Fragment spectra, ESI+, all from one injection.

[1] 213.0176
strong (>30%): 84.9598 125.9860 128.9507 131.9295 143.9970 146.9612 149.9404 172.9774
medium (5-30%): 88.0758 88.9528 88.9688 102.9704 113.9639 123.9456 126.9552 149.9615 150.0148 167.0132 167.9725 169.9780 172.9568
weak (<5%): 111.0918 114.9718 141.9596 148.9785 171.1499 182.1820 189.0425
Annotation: Reads as inorganic or metal-containing ion. (p = 0.80). It comes off at 0.5 min.

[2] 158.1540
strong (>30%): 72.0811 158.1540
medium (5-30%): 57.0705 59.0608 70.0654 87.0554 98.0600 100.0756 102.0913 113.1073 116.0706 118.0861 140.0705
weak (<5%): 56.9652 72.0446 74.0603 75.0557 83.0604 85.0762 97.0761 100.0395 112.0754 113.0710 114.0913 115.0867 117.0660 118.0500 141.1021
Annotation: C9H20NO+; most likely C9H19NO as [M+H]+. No structure assigned. It comes off at 0.5 min.

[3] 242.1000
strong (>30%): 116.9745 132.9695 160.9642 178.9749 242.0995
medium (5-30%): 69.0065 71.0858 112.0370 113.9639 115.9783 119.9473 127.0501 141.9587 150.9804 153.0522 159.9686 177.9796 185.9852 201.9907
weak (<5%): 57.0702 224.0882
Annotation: Ion formula C9H17NNaO5+; adduct and structure open. Much of the strong signal is not assigned to this ion. It comes off at 0.6 min.

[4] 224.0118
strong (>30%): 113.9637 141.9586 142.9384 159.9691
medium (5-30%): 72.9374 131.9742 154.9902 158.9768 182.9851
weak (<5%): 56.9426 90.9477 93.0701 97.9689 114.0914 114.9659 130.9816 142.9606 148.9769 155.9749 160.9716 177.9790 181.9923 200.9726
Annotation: Reads as inorganic or metal-containing ion. (p = 0.80). It comes off at 0.6 min.

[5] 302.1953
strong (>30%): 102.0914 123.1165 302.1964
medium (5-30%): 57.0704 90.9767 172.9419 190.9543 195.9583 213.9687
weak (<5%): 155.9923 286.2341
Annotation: Best ion formula, uncertain: C15H28NO5+. (p = 0.57). It comes off at 0.6 min.
Assigned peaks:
  m/z 302.1964 precursor
  m/z 123.1165 C9H15+ (loss of C6H13NO5)
  m/z 102.0914 C5H12NO+
  m/z 57.0704 C4H9+

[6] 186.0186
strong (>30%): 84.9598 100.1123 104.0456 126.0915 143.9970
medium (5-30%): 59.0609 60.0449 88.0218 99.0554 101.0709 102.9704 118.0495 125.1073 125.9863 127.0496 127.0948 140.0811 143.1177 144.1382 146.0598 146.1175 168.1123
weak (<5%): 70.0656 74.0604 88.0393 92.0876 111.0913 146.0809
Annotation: Best ion formula, uncertain: C10H4NO3+. Possibly formed in the source. Much of the strong signal is not assigned to this ion. It comes off at 0.7 min.

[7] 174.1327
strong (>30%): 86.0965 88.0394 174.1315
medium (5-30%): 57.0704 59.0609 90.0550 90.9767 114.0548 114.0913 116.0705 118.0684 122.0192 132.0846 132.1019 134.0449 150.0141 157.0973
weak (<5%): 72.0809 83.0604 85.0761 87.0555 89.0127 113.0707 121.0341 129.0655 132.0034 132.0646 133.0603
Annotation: By mass alone: 113.0707 C5H9N2O+, 86.0965 C5H12N+, 72.0809 C4H10N+, 57.0704 C4H9+. It comes off at 0.7 min.

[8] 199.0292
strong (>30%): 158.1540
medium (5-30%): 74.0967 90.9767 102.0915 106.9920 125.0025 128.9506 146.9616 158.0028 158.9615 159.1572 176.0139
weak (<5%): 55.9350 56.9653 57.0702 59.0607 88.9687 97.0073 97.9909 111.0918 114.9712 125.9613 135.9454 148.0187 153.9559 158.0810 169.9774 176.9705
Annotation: Reads as iron adduct ion (FeC7H13NO2+). (p = 0.97). It comes off at 0.7 min.

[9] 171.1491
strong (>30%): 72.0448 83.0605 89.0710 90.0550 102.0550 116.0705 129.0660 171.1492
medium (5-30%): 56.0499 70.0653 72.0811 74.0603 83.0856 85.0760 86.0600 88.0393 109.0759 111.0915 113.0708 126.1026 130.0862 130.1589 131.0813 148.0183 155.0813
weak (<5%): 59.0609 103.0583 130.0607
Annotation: Best ion formula, uncertain: C9H19N2O+. This spectrum alone may not be enough to confirm it. It comes off at 0.8 min.

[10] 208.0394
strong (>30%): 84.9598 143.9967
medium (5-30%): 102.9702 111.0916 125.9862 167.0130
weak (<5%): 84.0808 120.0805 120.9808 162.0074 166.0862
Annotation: Reads as calcium adduct ion (CaC7H10N3O2+). (p = 0.80). It comes off at 0.8 min.

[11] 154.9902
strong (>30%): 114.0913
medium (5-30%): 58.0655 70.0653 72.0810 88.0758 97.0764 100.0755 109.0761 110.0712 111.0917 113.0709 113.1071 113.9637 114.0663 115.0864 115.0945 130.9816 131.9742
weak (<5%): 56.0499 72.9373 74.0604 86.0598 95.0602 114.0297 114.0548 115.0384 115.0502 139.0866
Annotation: Reads as iron adduct ion (FeC4H7N2O+). This scan alone may not settle the call. (p = 0.90). It comes off at 0.8 min.

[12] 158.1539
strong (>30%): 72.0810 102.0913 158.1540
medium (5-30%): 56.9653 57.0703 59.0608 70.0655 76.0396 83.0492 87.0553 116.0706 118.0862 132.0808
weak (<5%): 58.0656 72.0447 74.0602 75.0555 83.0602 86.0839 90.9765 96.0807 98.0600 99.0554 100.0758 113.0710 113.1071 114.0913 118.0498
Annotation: C9H20NO+; most likely C9H19NO as [M+H]+. No structure assigned. (p = 0.77). It comes off at 0.9 min.
Assigned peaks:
  m/z 158.1540 precursor
  m/z 114.0913 C6H12NO+ (loss of C3H8)
  m/z 102.0913 C5H12NO+ (loss of C4H8)
  m/z 100.0758 C5H10NO+ (loss of C4H10)
  m/z 96.0807 C6H10N+ (loss of C3H10O)
  m/z 83.0492 C5H7O+ (loss of C4H13N)
  m/z 74.0602 C3H8NO+ (loss of C6H12)
  m/z 72.0810 C4H10N+ (loss of C5H10O)
  m/z 72.0447 C3H6NO+ (loss of C6H14)
  m/z 70.0655 C4H8N+ (loss of C5H12O)
  m/z 58.0656 C3H8N+ (loss of C6H12O)
  m/z 57.0703 C4H9+ (loss of C5H11NO)

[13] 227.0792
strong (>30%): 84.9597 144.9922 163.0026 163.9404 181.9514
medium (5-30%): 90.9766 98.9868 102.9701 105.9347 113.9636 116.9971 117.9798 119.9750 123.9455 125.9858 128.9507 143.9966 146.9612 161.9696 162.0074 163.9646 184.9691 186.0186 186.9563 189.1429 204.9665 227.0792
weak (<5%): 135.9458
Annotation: Best ion formula, uncertain: C11H12N2NaO2+. Another ion of the same compound would help confirm this. Much of the strong signal is not assigned to this ion. It comes off at 0.9 min.

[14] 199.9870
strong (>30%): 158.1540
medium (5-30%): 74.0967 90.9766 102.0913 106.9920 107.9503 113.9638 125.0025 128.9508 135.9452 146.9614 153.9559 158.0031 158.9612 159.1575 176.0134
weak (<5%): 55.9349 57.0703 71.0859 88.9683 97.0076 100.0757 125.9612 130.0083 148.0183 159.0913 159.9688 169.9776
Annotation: Reads as iron adduct ion (FeC5H8N2O3+). (p = 0.93). It comes off at 0.9 min.

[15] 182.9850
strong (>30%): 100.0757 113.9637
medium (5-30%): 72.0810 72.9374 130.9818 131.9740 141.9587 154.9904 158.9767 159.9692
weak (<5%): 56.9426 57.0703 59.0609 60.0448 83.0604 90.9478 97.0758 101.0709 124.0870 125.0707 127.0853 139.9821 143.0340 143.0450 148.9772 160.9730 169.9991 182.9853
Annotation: Reads as inorganic or metal-containing ion. (p = 0.80). It comes off at 0.9 min.

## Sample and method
Organism: Rattus norvegicus
MS platform: Q Exactive
Preparation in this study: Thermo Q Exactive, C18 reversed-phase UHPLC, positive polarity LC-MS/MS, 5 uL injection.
Method: C18 RP-UHPLC, Q Exactive, positive mode
Material: plasma
